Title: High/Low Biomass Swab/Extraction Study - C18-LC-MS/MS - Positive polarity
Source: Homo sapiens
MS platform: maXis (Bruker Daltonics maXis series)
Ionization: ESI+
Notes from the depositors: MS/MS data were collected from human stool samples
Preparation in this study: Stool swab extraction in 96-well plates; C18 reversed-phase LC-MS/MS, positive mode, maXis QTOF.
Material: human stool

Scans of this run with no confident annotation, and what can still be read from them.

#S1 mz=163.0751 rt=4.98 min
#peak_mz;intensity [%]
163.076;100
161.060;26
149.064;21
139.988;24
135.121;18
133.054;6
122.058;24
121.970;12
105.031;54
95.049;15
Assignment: Best ion formula, uncertain: C10H11O2+. This scan alone may not settle the call.

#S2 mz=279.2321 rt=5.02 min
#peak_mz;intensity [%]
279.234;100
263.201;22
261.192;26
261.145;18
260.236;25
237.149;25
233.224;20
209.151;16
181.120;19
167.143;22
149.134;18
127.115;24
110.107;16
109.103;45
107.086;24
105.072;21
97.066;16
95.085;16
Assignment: Ion formula C18H31O2+; adduct and structure open. Much of the strong signal is not assigned to this ion.

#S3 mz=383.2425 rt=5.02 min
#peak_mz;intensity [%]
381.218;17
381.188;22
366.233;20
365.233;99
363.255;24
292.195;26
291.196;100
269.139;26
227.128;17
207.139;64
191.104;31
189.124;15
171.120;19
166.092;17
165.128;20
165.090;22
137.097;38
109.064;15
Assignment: Best ion formula, uncertain: C21H35O6+.

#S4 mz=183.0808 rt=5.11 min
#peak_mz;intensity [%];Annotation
183.081;100;precursor
172.076;6;
168.089;5;
165.092;11;
161.103;6;
160.077;6;
159.969;8;
159.065;5;
141.967;5;
137.129;5;
137.097;5;
134.118;6;
126.045;5;
106.038;5;
105.033;71;C7H5O+
95.059;5;
93.068;5;
85.068;5;
Assignment: [M+H]+ of C13H10O; best candidate, uncertain: Benzophenone, O=C(c1ccccc1)c1ccccc1. Confidence 0.56.
Structure candidates for C13H10O [M+H]+, most likely first: Benzophenone, O=C(c1ccccc1)c1ccccc1: 56%; Atractylodin, CC=CC#CC#CC=Cc1ccco1: 4%; something else: 40%

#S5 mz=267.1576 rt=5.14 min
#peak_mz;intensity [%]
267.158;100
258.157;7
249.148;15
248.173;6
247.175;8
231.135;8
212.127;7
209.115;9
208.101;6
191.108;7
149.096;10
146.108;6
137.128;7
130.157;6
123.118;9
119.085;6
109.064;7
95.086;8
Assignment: Best ion formula, uncertain: C15H23O4+. This spectrum alone may not be enough to confirm it.

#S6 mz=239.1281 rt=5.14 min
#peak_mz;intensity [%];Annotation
228.139;11;
213.075;10;
211.205;11;
208.089;10;
205.126;10;
205.086;11;C12H13O3+
191.070;11;C11H11O3+
164.080;22;
163.105;12;
163.077;100;C10H11O2+
157.125;10;
151.113;10;C10H15O+
136.121;10;
135.117;10;C10H15+
118.096;10;
117.091;17;C6H13O2+
106.041;12;
105.032;31;C7H5O+
Assignment: Best ion formula, uncertain: C13H19O4+. Confidence 0.81.
Structure candidates for C13H18O4 [M+H]+, most likely first: 1-(2-hydroxypropoxy)propan-2-yl benzoate, CC(O)COCC(C)OC(=O)c1ccccc1: 38%; 1-(1-hydroxypropan-2-yloxy)propan-2-yl benzoate, CC(CO)OCC(C)OC(=O)c1ccccc1: 7%; something else: 55%

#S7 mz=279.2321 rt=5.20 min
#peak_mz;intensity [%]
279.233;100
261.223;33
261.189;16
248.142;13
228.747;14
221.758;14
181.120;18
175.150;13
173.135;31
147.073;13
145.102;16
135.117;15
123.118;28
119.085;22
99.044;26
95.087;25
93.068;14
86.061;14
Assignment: Ion formula C18H31O2+; adduct and structure open.

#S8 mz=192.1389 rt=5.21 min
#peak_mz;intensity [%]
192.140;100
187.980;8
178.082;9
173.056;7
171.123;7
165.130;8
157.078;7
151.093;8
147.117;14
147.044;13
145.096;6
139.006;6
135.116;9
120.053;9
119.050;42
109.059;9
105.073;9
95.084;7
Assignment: Best ion formula, uncertain: C12H18NO+.

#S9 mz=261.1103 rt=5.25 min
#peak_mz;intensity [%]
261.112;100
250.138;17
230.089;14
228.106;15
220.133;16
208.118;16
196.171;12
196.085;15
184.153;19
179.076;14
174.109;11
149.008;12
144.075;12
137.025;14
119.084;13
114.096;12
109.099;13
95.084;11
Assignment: Best ion formula, uncertain: C13H18NaO4+. Another ion of the same compound would help confirm this.

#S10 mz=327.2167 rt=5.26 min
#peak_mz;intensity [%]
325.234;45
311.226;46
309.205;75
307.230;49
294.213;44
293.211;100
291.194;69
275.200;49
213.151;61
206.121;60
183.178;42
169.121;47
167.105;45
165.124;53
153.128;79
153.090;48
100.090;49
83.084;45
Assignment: Best ion formula, uncertain: C18H31O5+. Much of the strong signal is not assigned to this ion.

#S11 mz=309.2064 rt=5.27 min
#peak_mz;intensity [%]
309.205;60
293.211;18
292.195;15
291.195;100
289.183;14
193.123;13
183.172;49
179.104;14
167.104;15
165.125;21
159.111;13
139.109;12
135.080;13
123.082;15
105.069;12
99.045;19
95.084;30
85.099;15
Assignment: Best ion formula, uncertain: C18H29O4+.

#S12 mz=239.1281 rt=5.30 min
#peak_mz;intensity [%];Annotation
229.115;8;
222.188;8;
218.111;8;
216.119;8;
195.114;13;
185.064;8;
177.112;10;
175.102;8;
164.078;12;
163.076;100;C10H11O2+
157.108;9;
149.098;10;
133.086;7;C6H13O3+
117.092;13;C6H13O2+
116.084;8;
105.033;47;C7H5O+
99.080;20;C6H11O+
97.066;14;C6H9O+
Assignment: Ion C13H19O4+, likely [M+H]+ of C13H18O4; structure open. Confidence 0.77.
Structure candidates for C13H18O4 [M+H]+, most likely first: 1-(2-hydroxypropoxy)propan-2-yl benzoate, CC(O)COCC(C)OC(=O)c1ccccc1: 38%; 1-(1-hydroxypropan-2-yloxy)propan-2-yl benzoate, CC(CO)OCC(C)OC(=O)c1ccccc1: 10%; [(4S,5S)-4,5-dihydroxyhexan-2-yl] benzoate, CC(CC(O)C(C)O)OC(=O)c1ccccc1: 4%; something else: 48%

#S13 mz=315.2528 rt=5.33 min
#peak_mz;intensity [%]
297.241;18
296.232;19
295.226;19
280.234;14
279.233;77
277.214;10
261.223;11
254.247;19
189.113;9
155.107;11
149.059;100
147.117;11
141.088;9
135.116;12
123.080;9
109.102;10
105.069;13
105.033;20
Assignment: Ion C18H35O4+, likely [M+H]+ of C18H34O4; structure open.

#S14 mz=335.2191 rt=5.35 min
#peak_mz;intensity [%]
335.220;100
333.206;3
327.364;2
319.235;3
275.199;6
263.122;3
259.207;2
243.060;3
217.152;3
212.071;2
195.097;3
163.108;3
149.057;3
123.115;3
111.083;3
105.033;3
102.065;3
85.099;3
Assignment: Best ion formula, uncertain: C18H32NaO4+.

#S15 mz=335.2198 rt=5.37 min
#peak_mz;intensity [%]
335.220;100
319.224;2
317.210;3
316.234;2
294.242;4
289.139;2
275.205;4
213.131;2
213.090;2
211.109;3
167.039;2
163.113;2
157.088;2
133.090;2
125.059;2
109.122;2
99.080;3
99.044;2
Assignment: Ion formula C18H32NaO4+; adduct and structure open. Another ion of the same compound would help confirm this.

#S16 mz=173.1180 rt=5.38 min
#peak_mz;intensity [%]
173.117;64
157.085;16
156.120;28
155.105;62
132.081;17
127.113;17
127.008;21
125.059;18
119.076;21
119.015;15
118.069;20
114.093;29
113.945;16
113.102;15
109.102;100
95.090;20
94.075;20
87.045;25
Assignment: Ion C9H17O3+, likely [M+H]+ of C9H16O3; structure open.

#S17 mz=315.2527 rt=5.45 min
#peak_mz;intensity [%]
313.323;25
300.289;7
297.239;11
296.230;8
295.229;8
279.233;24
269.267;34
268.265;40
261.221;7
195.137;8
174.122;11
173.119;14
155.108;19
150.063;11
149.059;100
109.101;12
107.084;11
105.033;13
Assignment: Best ion formula, uncertain: C18H35O4+.

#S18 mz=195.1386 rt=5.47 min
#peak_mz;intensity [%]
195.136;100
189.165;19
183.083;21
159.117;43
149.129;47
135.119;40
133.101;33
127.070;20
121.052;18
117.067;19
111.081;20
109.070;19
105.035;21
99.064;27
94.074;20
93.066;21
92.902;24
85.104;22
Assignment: Ion formula C12H19O2+; adduct and structure open. Much of the strong signal is not assigned to this ion.

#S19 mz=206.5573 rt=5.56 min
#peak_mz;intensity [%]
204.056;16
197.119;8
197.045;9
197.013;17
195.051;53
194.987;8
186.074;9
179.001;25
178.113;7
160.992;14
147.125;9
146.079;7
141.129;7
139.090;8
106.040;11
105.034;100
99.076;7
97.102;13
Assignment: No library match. No formula scored well.

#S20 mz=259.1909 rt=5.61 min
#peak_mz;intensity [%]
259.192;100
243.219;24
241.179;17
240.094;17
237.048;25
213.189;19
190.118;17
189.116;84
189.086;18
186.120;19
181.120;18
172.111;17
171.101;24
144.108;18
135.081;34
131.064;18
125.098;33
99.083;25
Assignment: Best ion formula, uncertain: C14H27O4+.

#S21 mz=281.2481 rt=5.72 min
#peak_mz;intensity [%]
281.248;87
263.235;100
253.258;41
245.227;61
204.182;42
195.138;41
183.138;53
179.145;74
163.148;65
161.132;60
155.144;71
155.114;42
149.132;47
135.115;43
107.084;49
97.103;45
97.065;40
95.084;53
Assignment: Ion formula C18H33O2+; adduct and structure open.

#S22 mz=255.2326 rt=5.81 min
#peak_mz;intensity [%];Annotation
255.233;31;precursor
237.221;100;C16H29O+
237.186;30;
219.210;65;C16H27+
209.188;23;C14H25O+
171.139;32;C10H19O2+
149.133;34;
143.107;36;C8H15O2+
139.112;32;C9H15O+
135.118;36;C10H15+
123.117;38;C9H15+
111.082;24;C7H11O+
109.102;31;C8H13+
107.085;28;C8H11+
99.078;25;
99.042;23;
97.100;44;C7H13+
95.085;31;C7H11+
Assignment: Likely the lipid FA 16:1 (C16H30O2, [M+H]+). Confidence 0.86.

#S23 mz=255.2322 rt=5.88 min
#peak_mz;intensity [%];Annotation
255.233;47;precursor
238.224;34;
237.220;100;C16H29O+
237.185;57;
219.212;99;C16H27+
195.176;33;C13H23O+
163.150;39;
153.128;31;C10H17O+
149.132;30;
135.117;37;C10H15+
129.092;32;C7H13O2+
121.101;44;C9H13+
111.080;38;C7H11O+
109.100;41;C8H13+
107.088;53;
105.035;32;
97.065;38;C6H9O+
81.071;49;C6H9+
Assignment: Ion formula C16H31O2+; adduct and structure open. Confidence 0.99.

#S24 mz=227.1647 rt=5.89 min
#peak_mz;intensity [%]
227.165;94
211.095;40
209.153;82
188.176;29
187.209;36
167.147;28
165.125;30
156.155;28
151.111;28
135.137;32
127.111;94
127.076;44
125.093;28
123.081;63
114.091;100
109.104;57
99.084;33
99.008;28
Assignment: Best ion formula, uncertain: C13H23O3+. Much of the strong signal is not assigned to this ion.

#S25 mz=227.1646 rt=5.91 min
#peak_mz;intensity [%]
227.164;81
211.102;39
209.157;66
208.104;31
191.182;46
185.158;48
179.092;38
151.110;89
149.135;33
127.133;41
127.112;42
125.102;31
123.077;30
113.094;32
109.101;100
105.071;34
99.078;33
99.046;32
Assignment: Ion formula C13H23O3+; adduct and structure open. Much of the strong signal is not assigned to this ion.
